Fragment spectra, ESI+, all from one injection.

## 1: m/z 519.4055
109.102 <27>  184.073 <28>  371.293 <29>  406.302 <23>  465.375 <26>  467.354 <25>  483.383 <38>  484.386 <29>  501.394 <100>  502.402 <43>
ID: Ion formula probably C32H55O5+. tR 583 s.

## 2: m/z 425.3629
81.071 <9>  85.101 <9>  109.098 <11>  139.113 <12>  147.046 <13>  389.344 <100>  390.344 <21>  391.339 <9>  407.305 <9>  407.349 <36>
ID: Composition C26H49O4+; not identified further. tR 575 s.

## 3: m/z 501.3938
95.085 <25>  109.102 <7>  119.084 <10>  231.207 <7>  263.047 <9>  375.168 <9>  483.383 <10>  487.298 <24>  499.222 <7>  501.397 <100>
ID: Composition C32H53O4+; not identified further. tR 582 s.

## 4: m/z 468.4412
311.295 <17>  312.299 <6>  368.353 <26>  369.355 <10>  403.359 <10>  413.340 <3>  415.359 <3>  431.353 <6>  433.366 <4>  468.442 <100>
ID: Ion formula probably C29H58NO3+. tR 579 s.

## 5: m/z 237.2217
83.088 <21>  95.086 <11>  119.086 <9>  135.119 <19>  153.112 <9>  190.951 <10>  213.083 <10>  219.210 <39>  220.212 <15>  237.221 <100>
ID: Composition C16H29O+; not identified further. tR 585 s.

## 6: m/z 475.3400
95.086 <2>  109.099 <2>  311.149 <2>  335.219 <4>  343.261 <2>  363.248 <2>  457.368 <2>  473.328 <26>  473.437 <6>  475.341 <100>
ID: Ion formula probably C27H48NaO5+. This ion alone may not settle the call. tR 587 s.

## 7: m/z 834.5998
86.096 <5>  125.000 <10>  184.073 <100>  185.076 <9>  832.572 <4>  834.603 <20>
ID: Tentatively the lipid PC 40:6 (C48H84NO8P, [M+H]+). This scan alone may not settle the call. Estimated probability 0.69. tR 575 s.
Peak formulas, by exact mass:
  86.096 = C5H12N+
  125.000 = C2H6O4P+
  184.073 = C5H15NO4P+
  834.603 = precursor

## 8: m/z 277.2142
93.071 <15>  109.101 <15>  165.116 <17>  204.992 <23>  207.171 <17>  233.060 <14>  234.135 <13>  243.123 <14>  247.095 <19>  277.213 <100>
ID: Composition C16H30NaO2+; not identified further. This ion alone may not settle the call. tR 588 s.

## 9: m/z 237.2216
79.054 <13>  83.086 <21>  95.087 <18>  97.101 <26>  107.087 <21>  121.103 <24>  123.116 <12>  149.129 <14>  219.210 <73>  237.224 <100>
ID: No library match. Formula: undetermined. Neutral losses: H2O to 219.210. Small ions: 123.116 C9H15+, 97.101 C7H13+, 83.086 C6H11+, 79.054 C6H7+. tR 586 s.

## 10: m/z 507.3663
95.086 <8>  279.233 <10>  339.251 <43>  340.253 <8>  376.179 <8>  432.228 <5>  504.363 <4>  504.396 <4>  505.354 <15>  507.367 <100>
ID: Ion formula probably C28H52NaO6+. This scan alone may not settle the call. Estimated probability 0.73. tR 573 s.
Peak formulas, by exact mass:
  95.086 = C7H11+
  339.251 = C18H36NaO4+ (loss of C10H16O2)
  507.367 = precursor

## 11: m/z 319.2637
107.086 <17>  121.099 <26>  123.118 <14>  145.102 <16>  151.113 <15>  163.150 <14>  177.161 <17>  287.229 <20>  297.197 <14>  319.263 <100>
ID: Composition C21H35O2+; not identified further. tR 585 s.

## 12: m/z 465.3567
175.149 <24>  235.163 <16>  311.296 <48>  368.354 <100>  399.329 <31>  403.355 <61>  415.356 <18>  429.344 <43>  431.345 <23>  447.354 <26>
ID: Composition C28H49O5+; not identified further. This scan alone may not settle the call. tR 576 s.

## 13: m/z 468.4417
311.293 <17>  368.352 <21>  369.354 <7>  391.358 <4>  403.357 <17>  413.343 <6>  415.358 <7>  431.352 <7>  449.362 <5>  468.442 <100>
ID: Composition C29H58NO3+; not identified further. tR 580 s.

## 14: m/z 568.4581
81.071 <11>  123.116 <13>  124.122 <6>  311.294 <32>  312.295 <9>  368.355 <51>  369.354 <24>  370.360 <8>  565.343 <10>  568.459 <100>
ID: Ion formula probably C33H62NO6+. This scan alone may not settle the call. tR 591 s.

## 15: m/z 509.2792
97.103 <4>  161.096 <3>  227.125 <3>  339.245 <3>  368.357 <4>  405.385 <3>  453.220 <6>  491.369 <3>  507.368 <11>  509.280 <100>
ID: Ion formula probably C29H43NaO4P+. This ion alone may not settle the call. tR 579 s.

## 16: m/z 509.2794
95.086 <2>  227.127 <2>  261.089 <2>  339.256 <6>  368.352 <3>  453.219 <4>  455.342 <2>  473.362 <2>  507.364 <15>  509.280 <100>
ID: Ion formula probably C29H43NaO4P+. This ion alone may not settle the call. tR 578 s.

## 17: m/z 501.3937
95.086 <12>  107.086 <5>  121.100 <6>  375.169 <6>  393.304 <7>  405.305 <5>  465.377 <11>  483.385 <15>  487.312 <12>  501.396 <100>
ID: Composition C32H53O4+; not identified further. tR 583 s.

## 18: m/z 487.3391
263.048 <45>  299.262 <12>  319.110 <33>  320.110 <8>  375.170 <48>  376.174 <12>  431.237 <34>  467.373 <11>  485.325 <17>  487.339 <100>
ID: Ion formula probably C28H48NaO5+. This ion alone may not settle the call. tR 574 s.

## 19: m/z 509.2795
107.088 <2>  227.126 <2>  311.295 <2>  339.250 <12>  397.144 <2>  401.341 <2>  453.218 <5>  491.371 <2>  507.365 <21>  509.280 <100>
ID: Ion formula probably C29H43NaO4P+. This ion alone may not settle the call. tR 577 s.

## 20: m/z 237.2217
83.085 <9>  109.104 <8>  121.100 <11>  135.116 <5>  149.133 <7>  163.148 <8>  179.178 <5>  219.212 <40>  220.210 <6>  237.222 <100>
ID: Composition C16H29O+; not identified further. tR 587 s.

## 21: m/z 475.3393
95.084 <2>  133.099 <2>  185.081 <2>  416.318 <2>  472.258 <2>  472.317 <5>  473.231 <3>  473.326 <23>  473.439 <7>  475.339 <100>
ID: Ion formula probably C27H48NaO5+. This ion alone may not settle the call. tR 588 s.

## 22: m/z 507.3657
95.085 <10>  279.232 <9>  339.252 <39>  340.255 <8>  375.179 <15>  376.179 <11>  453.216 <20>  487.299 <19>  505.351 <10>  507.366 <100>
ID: Ion formula probably C28H52NaO6+. tR 574 s.

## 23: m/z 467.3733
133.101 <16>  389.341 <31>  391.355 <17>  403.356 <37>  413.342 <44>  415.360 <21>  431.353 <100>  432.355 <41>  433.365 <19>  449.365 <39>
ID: Ion formula probably C28H51O5+. Estimated probability 0.61. tR 589 s.
Peak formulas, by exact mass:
  133.101 = C10H13+
  389.341 = C26H45O2+ (loss of C2H6O3)
  413.342 = C28H45O2+ (loss of 3 H2O)
  431.353 = C28H47O3+ (loss of 2 H2O)

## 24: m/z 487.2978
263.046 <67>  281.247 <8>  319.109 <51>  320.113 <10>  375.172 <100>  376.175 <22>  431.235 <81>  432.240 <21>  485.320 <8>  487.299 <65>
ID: [M+H]+ of C29H43O4P; best candidate, uncertain: CC(C)(C)c1cc2c(c(C(C)(C)C)c1)OP(=O)(O)Oc1c(cc(C(C)(C)C)cc1C(C)(C)C)C2. Class: Organic phosphoric acids and derivatives. Estimated probability 0.55. tR 575 s.
Chance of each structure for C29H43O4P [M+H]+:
  CC(C)(C)c1cc2c(c(C(C)(C)C)c1)OP(=O)(O)Oc1c(cc(C(C)(C)C)cc1C(C)(C)C)C2 0.55
  COP1(=O)Oc2c(cc(C(C)(C)C)cc2C(C)(C)C)-c2cc(C(C)(C)C)cc(C(C)(C)C)c2O1 0.03
  CC(C)(C)c1cc(C(C)(C)C)c2cc1Cc1cc(c(C(C)(C)C)cc1C(C)(C)C)OP(=O)(O)O2 0.03
  none of these 0.39
Peak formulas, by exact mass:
  263.046 = C13H12O4P+
  319.109 = C17H20O4P+ (loss of C12H24)
  375.172 = C21H28O4P+ (loss of C8H16)
  431.235 = C25H36O4P+ (loss of C4H8)
  487.299 = precursor

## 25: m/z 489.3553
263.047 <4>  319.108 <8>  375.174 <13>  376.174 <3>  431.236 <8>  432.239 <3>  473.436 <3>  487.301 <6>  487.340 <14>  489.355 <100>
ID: Ion formula probably C30H49O5+. This scan alone may not settle the call. tR 588 s.

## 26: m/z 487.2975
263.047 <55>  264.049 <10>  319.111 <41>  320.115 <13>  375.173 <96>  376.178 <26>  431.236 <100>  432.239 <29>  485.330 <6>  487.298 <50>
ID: [M+H]+ of C29H43O4P; best candidate, uncertain: CC(C)(C)c1cc2c(c(C(C)(C)C)c1)OP(=O)(O)Oc1c(cc(C(C)(C)C)cc1C(C)(C)C)C2. Class: Organic phosphoric acids and derivatives. Estimated probability 0.55. tR 578 s.
Chance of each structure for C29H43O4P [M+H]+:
  CC(C)(C)c1cc2c(c(C(C)(C)C)c1)OP(=O)(O)Oc1c(cc(C(C)(C)C)cc1C(C)(C)C)C2 0.55
  COP1(=O)Oc2c(cc(C(C)(C)C)cc2C(C)(C)C)-c2cc(C(C)(C)C)cc(C(C)(C)C)c2O1 0.03
  CC(C)(C)c1cc(C(C)(C)C)c2cc1Cc1cc(c(C(C)(C)C)cc1C(C)(C)C)OP(=O)(O)O2 0.03
  none of these 0.39
Peak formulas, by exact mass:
  263.047 = C13H12O4P+
  319.111 = C17H20O4P+ (loss of C12H24)
  375.173 = C21H28O4P+ (loss of C8H16)
  431.236 = C25H36O4P+ (loss of C4H8)
  487.298 = precursor

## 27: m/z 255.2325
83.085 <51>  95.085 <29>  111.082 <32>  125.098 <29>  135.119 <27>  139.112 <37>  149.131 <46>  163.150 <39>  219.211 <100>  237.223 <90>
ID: Composition C16H31O2+; not identified further. This scan alone may not settle the call. Estimated probability 0.96. tR 585 s.
Peak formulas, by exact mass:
  83.085 = C6H11+ (loss of C10H20O2)
  95.085 = C7H11+ (loss of C9H20O2)
  139.112 = C9H15O+ (loss of C7H16O)
  219.211 = C16H27+ (loss of 2 H2O)

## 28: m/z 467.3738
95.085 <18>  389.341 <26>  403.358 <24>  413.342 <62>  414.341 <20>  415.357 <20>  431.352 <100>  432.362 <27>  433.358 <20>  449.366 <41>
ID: Ion formula probably C28H51O5+. Estimated probability 0.81. tR 590 s.
Peak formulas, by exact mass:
  95.085 = C7H11+
  389.341 = C26H45O2+ (loss of C2H6O3)
  403.358 = C27H47O2+ (loss of CH2O2 + H2O)
  413.342 = C28H45O2+ (loss of 3 H2O)
  431.352 = C28H47O3+ (loss of 2 H2O)

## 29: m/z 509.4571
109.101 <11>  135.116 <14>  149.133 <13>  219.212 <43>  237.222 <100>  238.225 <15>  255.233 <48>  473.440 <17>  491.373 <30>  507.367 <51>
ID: Composition C32H61O4+; not identified further. This scan alone may not settle the call. Estimated probability 0.96. tR 589 s.
Peak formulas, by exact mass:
  109.101 = C8H13+
  135.116 = C10H15+
  149.133 = C11H17+
  237.222 = C16H29O+
  255.233 = C16H31O2+

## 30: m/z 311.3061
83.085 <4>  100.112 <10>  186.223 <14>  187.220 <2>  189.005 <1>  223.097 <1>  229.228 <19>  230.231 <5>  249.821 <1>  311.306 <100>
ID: Ion C19H39N2O+, likely [M+H]+ of C19H38N2O; structure open. This scan alone may not settle the call. Estimated probability 0.78. tR 592 s.
Chance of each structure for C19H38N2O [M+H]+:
  1-cyclohexyl-3-dodecylurea, CCCCCCCCCCCCNC(=O)NC1CCCCC1 0.12
  none of these 0.88
Peak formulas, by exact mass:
  83.085 = C6H11+
  100.112 = C6H14N+
  229.228 = C13H29N2O+ (loss of C6H10)
  311.306 = precursor

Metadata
Sample origin: Homo sapiens
Acquired on: maXis 4G
Preparation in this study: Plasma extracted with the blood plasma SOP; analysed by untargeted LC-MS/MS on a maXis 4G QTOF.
Material: blood plasma
Clinical group: healthy
Study: Nobel twin study blood plasma
Keywords: blood, serum, twins, NAFLD, Cirrhosis
MassIVE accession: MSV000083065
